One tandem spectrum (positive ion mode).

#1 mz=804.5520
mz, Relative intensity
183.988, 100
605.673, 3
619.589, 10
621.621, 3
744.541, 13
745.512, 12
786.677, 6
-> Ion formula probably C46H79NO8P+. A better scan would help confirm this. Retention 48.2 min.

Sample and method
Organism: Mus musculus
Acquired on: LTQ Orbitrap Velos
Sample: material: lung; method: lipidomics LC-MS/MS positive mode, LTQ Orbitrap Velos; time: 2 days
Project: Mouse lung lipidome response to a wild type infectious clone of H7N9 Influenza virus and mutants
